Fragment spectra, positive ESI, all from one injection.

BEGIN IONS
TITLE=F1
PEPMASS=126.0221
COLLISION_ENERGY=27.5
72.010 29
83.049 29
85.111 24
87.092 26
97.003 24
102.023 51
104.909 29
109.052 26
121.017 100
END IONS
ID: Ion formula probably C2H8NO3S+. Much of the strong signal is not assigned to this ion.

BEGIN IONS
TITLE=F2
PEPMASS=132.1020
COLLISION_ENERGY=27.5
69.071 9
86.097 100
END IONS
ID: [M+H]+ of C6H13NO2; a weak lead is Isoleucine, CCC(C)C(N)C(=O)O or something close to it. Likely class: Carboxylic acids and derivatives.
Ranked candidates for C6H13NO2 [M+H]+: Isoleucine, CCC(C)C(N)C(=O)O (0.53); Leucine, CC(C)CC(N)C(=O)O (0.09); Norleucine, CCCCC(N)C(=O)O (0.03); none of these (0.35)
Peak formulas, by exact mass: 86.097 C5H12N+ (loss of CH2O2); 69.071 C5H9+ (loss of CH5NO2)

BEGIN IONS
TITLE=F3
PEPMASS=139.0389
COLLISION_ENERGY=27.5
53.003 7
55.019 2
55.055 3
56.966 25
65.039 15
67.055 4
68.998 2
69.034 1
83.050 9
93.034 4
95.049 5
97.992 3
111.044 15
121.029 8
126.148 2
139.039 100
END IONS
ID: Likely formula C7H6O3 ([M+H]+, ion C7H7O3+).
Ranked candidates for C7H6O3 [M+H]+: O=c1ccc(O)ccc1O (in silico) (0.08); O=c1ccc(O)cc(O)c1 (in silico) (0.07); none of these (0.85)
Peak formulas, by exact mass: 139.039 precursor; 121.029 C7H5O2+ (loss of H2O); 111.044 C6H7O2+ (loss of CO); 95.049 C6H7O+ (loss of CO2); 93.034 C6H5O+ (loss of CH2O2); 83.050 C5H7O+ (loss of C2O2); 69.034 C4H5O+ (loss of C3H2O2); 68.998 C3HO2+ (loss of C4H6O); 67.055 C5H7+ (loss of C2O3); 65.039 C5H5+ (loss of C2H2O3); 55.055 C4H7+ (loss of C3O3); 55.019 C3H3O+ (loss of C4H4O2); 53.003 C3HO+ (loss of C4H6O2)

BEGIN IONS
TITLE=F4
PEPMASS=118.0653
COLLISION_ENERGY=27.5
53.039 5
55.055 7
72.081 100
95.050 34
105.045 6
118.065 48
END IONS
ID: Ion formula probably C8H8N+. The call may need more than this one scan. Much of the strong signal is not assigned to this ion.

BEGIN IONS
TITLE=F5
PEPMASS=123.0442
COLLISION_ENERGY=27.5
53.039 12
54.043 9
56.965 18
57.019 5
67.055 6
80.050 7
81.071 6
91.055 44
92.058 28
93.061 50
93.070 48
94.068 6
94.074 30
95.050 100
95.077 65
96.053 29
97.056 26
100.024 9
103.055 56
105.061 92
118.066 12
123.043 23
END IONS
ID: Likely formula C7H6O2 ([M+H]+, ion C7H7O2+). Much of the strong signal is not assigned to this ion.

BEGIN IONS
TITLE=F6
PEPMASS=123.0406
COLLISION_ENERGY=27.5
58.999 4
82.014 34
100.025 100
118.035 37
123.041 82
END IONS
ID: Reads as magnesium adduct ion (MgC4H7N2O+).

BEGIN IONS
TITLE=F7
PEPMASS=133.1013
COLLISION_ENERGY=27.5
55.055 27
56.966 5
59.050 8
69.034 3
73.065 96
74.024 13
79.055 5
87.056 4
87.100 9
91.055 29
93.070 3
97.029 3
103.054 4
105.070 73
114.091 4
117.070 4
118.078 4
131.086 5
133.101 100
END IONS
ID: Ion formula C10H13+; adduct and structure open.
Peak formulas, by exact mass: 133.101 precursor; 105.070 C8H9+ (loss of C2H4); 103.054 C8H7+ (loss of C2H6); 91.055 C7H7+ (loss of C3H6); 79.055 C6H7+ (loss of C4H6); 55.055 C4H7+ (loss of C6H6)

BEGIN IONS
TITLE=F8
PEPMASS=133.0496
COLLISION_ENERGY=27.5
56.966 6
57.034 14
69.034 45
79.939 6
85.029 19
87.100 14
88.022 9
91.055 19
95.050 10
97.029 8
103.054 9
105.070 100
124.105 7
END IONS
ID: Ion formula probably C5H9O4+.

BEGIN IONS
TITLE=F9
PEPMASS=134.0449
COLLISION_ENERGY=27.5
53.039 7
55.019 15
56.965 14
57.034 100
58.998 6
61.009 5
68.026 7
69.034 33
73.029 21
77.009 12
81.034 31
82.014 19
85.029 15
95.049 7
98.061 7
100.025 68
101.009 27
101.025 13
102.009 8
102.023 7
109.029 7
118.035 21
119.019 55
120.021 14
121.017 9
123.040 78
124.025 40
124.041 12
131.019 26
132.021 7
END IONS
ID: Low-mass fragments fit 85.029 C4H5O2+, 81.034 C5H5O+, 73.029 C3H5O2+.

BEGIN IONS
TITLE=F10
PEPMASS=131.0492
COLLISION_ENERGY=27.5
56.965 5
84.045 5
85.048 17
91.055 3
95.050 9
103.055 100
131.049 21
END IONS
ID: Ion formula probably C9H7O+. The call may need more than this one scan.
Ranked candidates for C9H8O2 [M+H-H2O]+: Cinnamic acid, O=C(O)C=Cc1ccccc1 (0.16); none of these (0.84)
Peak formulas, by exact mass: 131.049 precursor; 103.055 C8H7+ (loss of CO)

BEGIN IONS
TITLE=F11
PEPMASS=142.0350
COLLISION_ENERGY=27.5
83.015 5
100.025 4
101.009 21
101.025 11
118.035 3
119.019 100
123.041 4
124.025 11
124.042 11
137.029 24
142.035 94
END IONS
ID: Reads as magnesium adduct ion (MgC4H8NO3+).

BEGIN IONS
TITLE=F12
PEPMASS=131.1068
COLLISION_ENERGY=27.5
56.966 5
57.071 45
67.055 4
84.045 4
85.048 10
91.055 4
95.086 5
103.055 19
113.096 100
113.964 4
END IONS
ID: Likely formula C7H14O2 ([M+H]+, ion C7H15O2+).
Ranked candidates for C7H14O2 [M+H]+: 3-Hydroxy-5-methyl-2-hexanone, CC(=O)C(O)CC(C)C (0.17); 2-propan-2-yloxolan-2-ol, CC(C)C1(O)CCCO1 (0.11); 2,2-dimethyloxan-3-ol, CC1(C)OCCCC1O (0.05); none of these (0.67)
Peak formulas, by exact mass: 113.096 C7H13O+ (loss of H2O); 95.086 C7H11+ (loss of 2 H2O); 67.055 C5H7+ (loss of C2H8O2); 57.071 C4H9+ (loss of C3H6O2)

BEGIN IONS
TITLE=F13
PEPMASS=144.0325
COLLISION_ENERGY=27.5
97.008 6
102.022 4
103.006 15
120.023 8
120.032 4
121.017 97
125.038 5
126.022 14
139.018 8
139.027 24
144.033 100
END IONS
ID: Reads as calcium adduct ion (CaC4H10NO2+).

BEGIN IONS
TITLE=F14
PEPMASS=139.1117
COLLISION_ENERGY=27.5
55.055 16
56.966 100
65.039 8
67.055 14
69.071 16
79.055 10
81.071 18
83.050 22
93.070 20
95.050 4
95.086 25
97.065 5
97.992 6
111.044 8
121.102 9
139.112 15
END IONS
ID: Ion formula C9H15O+; adduct and structure open.
Ranked candidates: Trans,cis-2,6-Nonadienal, CCC=CCCC=CC=O as [M+H]+ (0.10); 4-Hydroxynonenal, CCCCCC(O)C=CC=O as [M+H-H2O]+ (0.05); 2-prop-2-enylcyclohexan-1-one, C=CCC1CCCCC1=O as [M+H]+ (0.03); none of these (0.82)
Peak formulas, by exact mass: 139.112 precursor; 121.102 C9H13+ (loss of H2O); 97.065 C6H9O+ (loss of C3H6); 95.086 C7H11+ (loss of C2H4O); 95.050 C6H7O+ (loss of C3H8); 93.070 C7H9+ (loss of C2H6O); 83.050 C5H7O+ (loss of C4H8); 81.071 C6H9+ (loss of C3H6O); 79.055 C6H7+ (loss of C3H8O); 69.071 C5H9+ (loss of C4H6O); 67.055 C5H7+ (loss of C4H8O); 65.039 C5H5+ (loss of C4H10O); 55.055 C4H7+ (loss of C5H8O)

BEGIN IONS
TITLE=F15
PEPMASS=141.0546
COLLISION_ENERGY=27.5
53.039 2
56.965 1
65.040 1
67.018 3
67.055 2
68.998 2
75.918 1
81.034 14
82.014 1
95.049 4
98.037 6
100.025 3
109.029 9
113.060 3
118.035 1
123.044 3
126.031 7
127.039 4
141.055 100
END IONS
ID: [M+H]+ of C7H8O3; best candidate, uncertain: 5-Methoxyresorcinol, COc1cc(O)cc(O)c1.
Ranked candidates for C7H8O3 [M+H]+: 5-Methoxyresorcinol, COc1cc(O)cc(O)c1 (0.69); none of these (0.31)
Peak formulas, by exact mass: 141.055 precursor; 127.039 C6H7O3+ (loss of CH2); 126.031 C6H6O3+•; 123.044 C7H7O2+ (loss of H2O); 113.060 C6H9O2+ (loss of CO); 109.029 C6H5O2+ (loss of CH4O); 95.049 C6H7O+ (loss of CH2O2); 81.034 C5H5O+ (loss of C2H4O2); 68.998 C3HO2+ (loss of C4H8O); 67.055 C5H7+ (loss of C2H2O3); 67.018 C4H3O+ (loss of C3H6O2); 53.039 C4H5+ (loss of C3H4O3)

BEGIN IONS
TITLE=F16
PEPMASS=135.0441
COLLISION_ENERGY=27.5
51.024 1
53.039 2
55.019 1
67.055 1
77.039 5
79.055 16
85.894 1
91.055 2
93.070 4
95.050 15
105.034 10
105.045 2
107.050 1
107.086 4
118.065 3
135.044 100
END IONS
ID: [M+H-H2O]+ of C8H8O3; best candidate, uncertain: Piperonyl alcohol, OCc1ccc2c(c1)OCO2.
Ranked candidates for C8H8O3 [M+H-H2O]+: Piperonyl alcohol, OCc1ccc2c(c1)OCO2 (0.52); 1,3-benzodioxol-4-ylmethanol, OCc1cccc2c1OCO2 (0.03); none of these (0.45)
Peak formulas, by exact mass: 135.044 precursor; 107.050 C7H7O+ (loss of CO); 105.034 C7H5O+ (loss of CH2O); 91.055 C7H7+ (loss of CO2); 79.055 C6H7+ (loss of C2O2); 77.039 C6H5+ (loss of C2H2O2); 55.019 C3H3O+ (loss of C5H4O); 53.039 C4H5+ (loss of C4H2O2); 51.024 C4H3+ (loss of C4H4O2)

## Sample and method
Organism listed for the study: Ginkgo biloba
MS platform: Q Exactive
Study: Reference metabolome of Ginkgo biloba, several tissues, redundant spectra removed
